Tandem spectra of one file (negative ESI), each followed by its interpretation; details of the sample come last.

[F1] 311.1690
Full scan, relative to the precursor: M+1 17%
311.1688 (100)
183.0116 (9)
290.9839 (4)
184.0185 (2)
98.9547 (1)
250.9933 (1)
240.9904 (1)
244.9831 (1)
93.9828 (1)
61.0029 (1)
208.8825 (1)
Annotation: Composition C17H27O3S-; not identified further. Eluted at 12.6 min.

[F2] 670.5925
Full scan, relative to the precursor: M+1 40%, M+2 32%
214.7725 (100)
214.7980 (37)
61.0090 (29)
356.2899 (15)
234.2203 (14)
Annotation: Composition C41H81ClNO3-; not identified further. Another ion of the same compound would help confirm this. Much of the strong signal is not assigned to this ion. Eluted at 12.6 min.

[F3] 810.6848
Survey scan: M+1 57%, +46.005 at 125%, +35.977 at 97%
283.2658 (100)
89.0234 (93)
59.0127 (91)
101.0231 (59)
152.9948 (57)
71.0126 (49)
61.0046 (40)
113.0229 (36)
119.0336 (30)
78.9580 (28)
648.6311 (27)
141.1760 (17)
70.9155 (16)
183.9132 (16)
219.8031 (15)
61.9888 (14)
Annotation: Fragments: 648.6311 C42H82NO3-, 283.2658 C18H35O2-. Ion formula probably C48H92NO8-. Eluted at 12.6 min.

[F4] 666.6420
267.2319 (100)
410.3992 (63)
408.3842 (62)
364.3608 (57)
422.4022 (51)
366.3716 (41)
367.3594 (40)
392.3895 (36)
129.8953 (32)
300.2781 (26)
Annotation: Ion formula probably C42H84NO4-. This scan alone may not settle the call. The spectrum may be mixed. Eluted at 12.6 min.

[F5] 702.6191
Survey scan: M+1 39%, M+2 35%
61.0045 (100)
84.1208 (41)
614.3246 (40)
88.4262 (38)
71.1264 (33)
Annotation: Ion formula probably C42H85ClNO4-. Another ion of the same compound would help confirm this. Much of the strong signal is not assigned to this ion. Eluted at 12.6 min.

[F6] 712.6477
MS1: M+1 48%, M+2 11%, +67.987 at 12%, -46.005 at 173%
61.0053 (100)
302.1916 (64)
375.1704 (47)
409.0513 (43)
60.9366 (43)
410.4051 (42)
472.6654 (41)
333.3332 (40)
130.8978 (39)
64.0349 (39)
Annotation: Ion formula probably C43H86NO6-. This scan alone may not settle the call. Much of the strong signal is not assigned to this ion. Eluted at 12.6 min.

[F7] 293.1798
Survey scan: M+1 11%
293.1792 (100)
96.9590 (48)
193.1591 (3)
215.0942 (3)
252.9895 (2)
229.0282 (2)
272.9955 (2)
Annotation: C14H29O4S-; most likely C14H30O4S as [M-H]-. No structure assigned. Eluted at 12.7 min.

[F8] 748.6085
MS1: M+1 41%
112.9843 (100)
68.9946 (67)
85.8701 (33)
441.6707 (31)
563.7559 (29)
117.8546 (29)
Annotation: Ion formula probably C43H83NNaO7-. Another ion of the same compound would help confirm this. Eluted at 12.7 min.

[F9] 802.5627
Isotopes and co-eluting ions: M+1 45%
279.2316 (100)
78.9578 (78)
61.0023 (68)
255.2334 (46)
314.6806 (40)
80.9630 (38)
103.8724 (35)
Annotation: Ion formula probably C43H81NO10P-. Eluted at 12.7 min.

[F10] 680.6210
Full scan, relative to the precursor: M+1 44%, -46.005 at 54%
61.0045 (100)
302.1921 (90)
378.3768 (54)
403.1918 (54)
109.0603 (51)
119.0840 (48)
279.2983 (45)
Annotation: Ion formula probably C42H82NO5-. Much of the strong signal is not assigned to this ion. Eluted at 12.7 min.

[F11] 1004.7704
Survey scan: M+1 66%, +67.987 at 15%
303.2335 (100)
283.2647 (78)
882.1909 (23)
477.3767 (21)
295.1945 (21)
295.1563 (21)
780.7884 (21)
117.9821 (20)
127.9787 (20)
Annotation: Main product ions: 303.2335 C20H31O2-, 283.2647 C18H35O2-. Ion formula probably C59H107NO9P-. Eluted at 12.7 min.
Ranked candidates for C59H108NO9P [M-H]-: 0.11 CCC=CCC=CCC=CCC=CCCCCCCC(=O)OC(COC(=O)CCCCCCCCCCCCCCCCC)COP(=O)(O)OCCNC(=O)CCCCCCCCCCCCCCC | 0.05 CCCCCC=CCC=CCC=CCC=CCCCC(=O)OC(COC(=O)CCCCCCCCCCCCCCCCC)COP(=O)(O)OCCNC(=O)CCCCCCCCCCCCCCC | 0.84 other

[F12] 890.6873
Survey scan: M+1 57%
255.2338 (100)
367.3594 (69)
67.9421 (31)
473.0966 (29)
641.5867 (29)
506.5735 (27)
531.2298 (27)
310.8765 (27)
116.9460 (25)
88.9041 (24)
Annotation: Main product ions: 367.3594 C24H47O2-, 255.2338 C16H31O2-. C49H97NO10P-; most likely C47H94NO8P as [M+CH3COO]-. No structure assigned. Eluted at 12.7 min.

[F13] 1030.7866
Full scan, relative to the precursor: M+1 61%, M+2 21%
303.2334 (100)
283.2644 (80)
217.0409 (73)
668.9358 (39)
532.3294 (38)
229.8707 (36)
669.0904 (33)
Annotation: Ion formula probably C61H109NO9P-. This scan alone may not settle the call. Eluted at 12.8 min.

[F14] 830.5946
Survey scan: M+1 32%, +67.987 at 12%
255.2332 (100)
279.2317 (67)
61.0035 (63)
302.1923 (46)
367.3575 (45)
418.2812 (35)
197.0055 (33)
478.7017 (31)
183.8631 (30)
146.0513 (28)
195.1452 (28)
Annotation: Composition C45H85NO10P-; not identified further. This scan alone may not settle the call. Eluted at 12.8 min.

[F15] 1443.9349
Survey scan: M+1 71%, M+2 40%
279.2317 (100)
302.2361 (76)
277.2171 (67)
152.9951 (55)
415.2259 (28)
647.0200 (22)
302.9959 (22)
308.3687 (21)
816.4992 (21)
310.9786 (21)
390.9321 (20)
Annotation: Fragment formulas: 415.2259 C21H36O6P-, 390.9321 C4H9O17P2-. Ion formula probably C81H137O17P2-. Eluted at 12.8 min.

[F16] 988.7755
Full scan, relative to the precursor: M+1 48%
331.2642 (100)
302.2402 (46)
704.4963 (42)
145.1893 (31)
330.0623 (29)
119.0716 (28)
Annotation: A weak lead: PE 54:5, C59H108NO8P, [M-H]-. This scan alone may not settle the call. Eluted at 12.9 min.

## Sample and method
Sample origin: Mus musculus
Instrument: Thermo Q Exactive HF-X Orbitrap
Genotype: p53 K316P mutant
Material: liver
Method: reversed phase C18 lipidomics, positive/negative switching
Strain: C57BL/6J
Extract: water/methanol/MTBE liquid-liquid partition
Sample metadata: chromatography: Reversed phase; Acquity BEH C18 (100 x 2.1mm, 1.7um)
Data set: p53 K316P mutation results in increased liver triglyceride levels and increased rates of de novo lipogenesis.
